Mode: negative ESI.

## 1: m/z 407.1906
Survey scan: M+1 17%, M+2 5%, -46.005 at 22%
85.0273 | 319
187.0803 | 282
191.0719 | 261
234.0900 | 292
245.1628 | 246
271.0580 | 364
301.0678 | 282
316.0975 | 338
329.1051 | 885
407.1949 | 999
No confident formula. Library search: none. tR 290 s. CE 15.

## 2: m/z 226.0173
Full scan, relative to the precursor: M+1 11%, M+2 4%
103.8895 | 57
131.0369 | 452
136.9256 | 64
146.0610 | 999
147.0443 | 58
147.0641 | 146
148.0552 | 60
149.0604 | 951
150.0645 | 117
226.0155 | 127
Ion C9H8NO4S-, likely [M-H]- of C9H9NO4S; structure open. (p = 0.73). tR 316 s. CE 15.
Peak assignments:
  m/z 146.0610 C9H8NO-
  m/z 147.0443 C9H7O2-
  m/z 226.0155 precursor
Chance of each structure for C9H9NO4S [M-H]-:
  Cn1ccc2cc(OS(=O)(=O)O)ccc21 (in silico) (0.08)
  Cn1cc(OS(=O)(=O)O)c2ccccc21 (in silico) (0.04)
  none of these (0.88)

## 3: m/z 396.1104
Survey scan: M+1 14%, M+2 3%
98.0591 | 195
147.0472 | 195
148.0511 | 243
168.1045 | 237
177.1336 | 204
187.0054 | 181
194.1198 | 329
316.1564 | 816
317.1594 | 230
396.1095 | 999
Losses from the precursor: SO3 to 316.1564. No confident formula. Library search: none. tR 318 s. CE 15.

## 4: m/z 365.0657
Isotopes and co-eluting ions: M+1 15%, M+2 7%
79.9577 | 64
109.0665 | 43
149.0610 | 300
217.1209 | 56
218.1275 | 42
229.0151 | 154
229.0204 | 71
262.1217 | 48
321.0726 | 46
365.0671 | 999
Ion C15H18NaO7S-, likely [M+Na-2H]- of C15H20O7S; structure open. This ion alone may not settle the call. (p = 0.84). tR 361 s. CE 15.
Peak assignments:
  m/z 109.0665 C7H9O-
  m/z 149.0610 C9H9O2-
  m/z 217.1209 C12H18NaO2-
  m/z 365.0671 precursor

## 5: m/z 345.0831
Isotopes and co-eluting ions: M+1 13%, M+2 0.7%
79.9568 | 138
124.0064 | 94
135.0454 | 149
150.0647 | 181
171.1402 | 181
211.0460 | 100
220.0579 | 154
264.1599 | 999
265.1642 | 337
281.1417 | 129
Ion formula probably C15H19O7S-. What was isolated is the M+2 isotope of that ion. tR 362 s. CE 15.

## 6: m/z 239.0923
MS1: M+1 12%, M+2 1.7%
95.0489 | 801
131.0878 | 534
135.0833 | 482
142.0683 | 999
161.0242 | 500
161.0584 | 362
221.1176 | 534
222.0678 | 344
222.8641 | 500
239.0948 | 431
No confident formula. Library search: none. tR 375 s. CE 15.

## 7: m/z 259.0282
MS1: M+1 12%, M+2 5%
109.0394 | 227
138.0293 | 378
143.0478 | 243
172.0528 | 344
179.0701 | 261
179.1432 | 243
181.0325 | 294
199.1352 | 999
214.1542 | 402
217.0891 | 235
Ion formula probably C10H11O6S-. This scan alone may not settle the call. Much of the strong signal is not assigned to this ion. tR 383 s. CE 15.

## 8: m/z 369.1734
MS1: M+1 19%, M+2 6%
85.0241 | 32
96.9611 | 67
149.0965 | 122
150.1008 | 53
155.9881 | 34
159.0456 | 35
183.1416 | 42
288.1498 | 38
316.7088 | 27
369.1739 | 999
Ion formula C19H29O5S-; adduct and structure open. This scan alone may not settle the call. tR 398 s. CE 15.

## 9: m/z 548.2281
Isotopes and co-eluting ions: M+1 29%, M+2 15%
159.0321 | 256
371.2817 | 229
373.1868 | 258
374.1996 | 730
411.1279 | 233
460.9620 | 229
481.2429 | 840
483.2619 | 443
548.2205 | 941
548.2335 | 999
No confident formula. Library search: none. tR 407 s. CE 15.

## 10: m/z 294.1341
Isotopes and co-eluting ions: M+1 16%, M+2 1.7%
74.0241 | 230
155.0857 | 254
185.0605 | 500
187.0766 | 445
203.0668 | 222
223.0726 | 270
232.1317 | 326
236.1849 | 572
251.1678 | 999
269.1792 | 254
No confident formula. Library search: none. tR 412 s. CE 15.

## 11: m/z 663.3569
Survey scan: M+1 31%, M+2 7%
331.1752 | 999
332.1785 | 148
Ion formula probably C32H55O14-. This ion alone may not settle the call. (p = 0.89). tR 414 s. CE 15.
Peak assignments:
  m/z 331.1752 C16H27O7-

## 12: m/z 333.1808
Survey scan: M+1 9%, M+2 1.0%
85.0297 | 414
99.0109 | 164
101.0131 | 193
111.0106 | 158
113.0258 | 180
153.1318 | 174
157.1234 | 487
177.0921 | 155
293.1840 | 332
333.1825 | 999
No confident formula. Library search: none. tR 416 s. CE 15.

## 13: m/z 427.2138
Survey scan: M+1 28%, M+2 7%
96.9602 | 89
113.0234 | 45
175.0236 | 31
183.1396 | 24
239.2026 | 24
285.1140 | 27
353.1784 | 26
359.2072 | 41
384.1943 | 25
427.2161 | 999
No confident formula. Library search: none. tR 444 s. CE 15.

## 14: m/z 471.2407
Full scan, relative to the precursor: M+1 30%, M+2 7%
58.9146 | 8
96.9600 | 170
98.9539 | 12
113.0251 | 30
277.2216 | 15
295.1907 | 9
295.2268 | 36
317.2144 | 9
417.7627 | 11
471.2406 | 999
Ion C24H39O7S-, likely [M-H]- of C24H40O7S; structure open. Likely class: Steroids and steroid derivatives. (p = 0.81). tR 453 s. CE 15.
Peak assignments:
  m/z 96.9600 HO4S-
  m/z 113.0251 C5H5O3-
  m/z 277.2216 C15H33O2S-
  m/z 295.1907 C17H27O4-
  m/z 295.2268 C18H31O3-
  m/z 471.2406 precursor
Chance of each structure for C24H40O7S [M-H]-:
  CC(CCC(=O)O)C1CCC2C3CCC4CC(OS(=O)(=O)O)CCC4(C)C3CC(O)C12C (0.14)
  none of these (0.86)

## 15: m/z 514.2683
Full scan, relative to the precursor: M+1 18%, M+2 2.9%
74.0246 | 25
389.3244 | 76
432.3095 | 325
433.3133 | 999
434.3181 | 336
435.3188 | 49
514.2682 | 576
Ion formula probably C26H42NO7S-. What was isolated is the M+2 isotope of that ion. tR 455 s. CE 15.

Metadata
Instrument: Waters SYNAPT G2-S
